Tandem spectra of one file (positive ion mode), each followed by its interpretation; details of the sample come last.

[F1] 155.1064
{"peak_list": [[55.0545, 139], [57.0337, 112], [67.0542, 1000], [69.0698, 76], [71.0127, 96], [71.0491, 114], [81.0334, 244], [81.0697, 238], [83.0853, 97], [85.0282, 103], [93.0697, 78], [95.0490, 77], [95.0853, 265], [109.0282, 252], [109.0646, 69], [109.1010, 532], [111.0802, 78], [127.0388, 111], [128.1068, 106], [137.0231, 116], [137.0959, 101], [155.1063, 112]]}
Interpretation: Neutral losses: H2O to 137.0959, CH2O2 to 109.1010, C2H4O2 to 95.0853. Fragment formulas: 109.1010 C8H13+, 95.0853 C7H11+, 81.0334 C5H5O+, 67.0542 C5H7+. Ion C9H15O2+, likely [M+H]+ of C9H14O2; structure open. Elutes at 0.1 min.

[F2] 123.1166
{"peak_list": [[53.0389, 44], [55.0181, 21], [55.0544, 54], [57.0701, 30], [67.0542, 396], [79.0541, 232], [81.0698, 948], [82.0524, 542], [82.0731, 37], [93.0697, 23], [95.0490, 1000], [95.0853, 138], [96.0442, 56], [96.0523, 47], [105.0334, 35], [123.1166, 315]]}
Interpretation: Neutral losses: C2H4 to 95.0853, C3H6 to 81.0698, C4H8 to 67.0542. Main product ions: 95.0853 C7H11+, 81.0698 C6H9+, 79.0541 C6H7+, 67.0542 C5H7+, 55.0544 C4H7+, 53.0389 C4H5+. The ion is C9H15+. Elutes at 0.1 min.

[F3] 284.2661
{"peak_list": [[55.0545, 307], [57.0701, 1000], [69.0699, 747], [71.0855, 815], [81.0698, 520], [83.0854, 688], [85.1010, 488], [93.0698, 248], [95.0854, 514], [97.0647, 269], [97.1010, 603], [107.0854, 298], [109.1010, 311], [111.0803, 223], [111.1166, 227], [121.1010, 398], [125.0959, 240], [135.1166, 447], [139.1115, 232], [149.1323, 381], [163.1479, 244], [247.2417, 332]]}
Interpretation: Fragments with one fitting formula: 71.0855 C5H11+, 69.0699 C5H9+, 57.0701 C4H9+. Elutes at 0.1 min.

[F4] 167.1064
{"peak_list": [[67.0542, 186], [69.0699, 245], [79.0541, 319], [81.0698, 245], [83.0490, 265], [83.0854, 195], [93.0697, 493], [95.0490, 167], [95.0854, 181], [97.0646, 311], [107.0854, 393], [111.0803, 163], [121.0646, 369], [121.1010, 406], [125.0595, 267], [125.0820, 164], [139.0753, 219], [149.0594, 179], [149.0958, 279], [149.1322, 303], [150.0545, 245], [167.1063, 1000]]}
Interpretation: Neutral losses: H2O to 149.0958, C3H6 to 125.0595, C2H6O to 121.0646, C2H4O2 to 107.0854. Fragments with one fitting formula: 121.0646 C8H9O+, 107.0854 C8H11+, 93.0697 C7H9+. Elutes at 0.1 min.

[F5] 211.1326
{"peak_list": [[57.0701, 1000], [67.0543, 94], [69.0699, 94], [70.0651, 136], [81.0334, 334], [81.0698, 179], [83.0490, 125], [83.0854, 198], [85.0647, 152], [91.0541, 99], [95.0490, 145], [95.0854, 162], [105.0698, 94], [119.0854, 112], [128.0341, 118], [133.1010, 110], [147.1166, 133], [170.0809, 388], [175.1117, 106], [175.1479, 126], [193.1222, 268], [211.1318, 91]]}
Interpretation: Neutral losses: H2O to 193.1222, 2 H2O to 175.1117, CH2O2 + H2O to 147.1166. Fragments with one fitting formula: 83.0854 C6H11+, 81.0334 C5H5O+, 57.0701 C4H9+. Elutes at 0.1 min.

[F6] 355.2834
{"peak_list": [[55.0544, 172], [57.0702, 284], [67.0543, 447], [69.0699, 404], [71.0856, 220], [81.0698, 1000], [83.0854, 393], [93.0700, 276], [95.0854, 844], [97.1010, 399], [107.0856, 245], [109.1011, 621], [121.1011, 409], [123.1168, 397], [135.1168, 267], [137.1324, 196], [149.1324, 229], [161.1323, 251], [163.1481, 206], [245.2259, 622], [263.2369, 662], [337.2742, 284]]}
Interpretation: Fragments: 263.2369 C18H31O+, 245.2259 C18H29+, 109.1011 C8H13+, 95.0854 C7H11+, 81.0698 C6H9+, 67.0543 C5H7+. Ion C21H39O4+, likely [M+H]+ of C21H38O4; structure open. Elutes at 0.1 min.

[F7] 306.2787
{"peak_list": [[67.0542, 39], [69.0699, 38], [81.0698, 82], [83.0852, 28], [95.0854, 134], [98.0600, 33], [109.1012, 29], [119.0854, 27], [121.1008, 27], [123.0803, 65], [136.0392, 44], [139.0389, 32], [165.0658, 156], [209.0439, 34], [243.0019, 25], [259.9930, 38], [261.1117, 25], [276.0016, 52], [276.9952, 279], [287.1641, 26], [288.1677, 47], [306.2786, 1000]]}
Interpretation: Assigned ions: 123.0803 C8H11O+, 98.0600 C5H8NO+, 95.0854 C7H11+, 81.0698 C6H9+, 69.0699 C5H9+, 67.0542 C5H7+. Tentative composition C20H36NO+. Elutes at 0.2 min.

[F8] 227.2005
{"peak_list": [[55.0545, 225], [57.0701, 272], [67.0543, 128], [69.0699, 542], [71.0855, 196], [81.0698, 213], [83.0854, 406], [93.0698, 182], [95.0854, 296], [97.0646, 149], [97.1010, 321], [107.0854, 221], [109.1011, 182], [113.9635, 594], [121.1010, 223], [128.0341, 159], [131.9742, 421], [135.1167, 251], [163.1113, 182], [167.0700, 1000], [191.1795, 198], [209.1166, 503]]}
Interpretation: Neutral losses: 2 H2O to 191.1795. Assigned ions: 97.1010 C7H13+, 95.0854 C7H11+, 83.0854 C6H11+, 69.0699 C5H9+, 57.0701 C4H9+, 55.0545 C4H7+. Ion C14H27O2+, likely [M+H]+ of C14H26O2; structure open. Elutes at 0.2 min.

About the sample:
Organism or sample type: Alternaria
Mass spectrometer: Q Exactive
Material: fungal culture extract
Method: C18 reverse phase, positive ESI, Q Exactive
Extract: ethyl acetate
Time: 3 weeks
Title: Chemical and Genetic Fungal Diversity
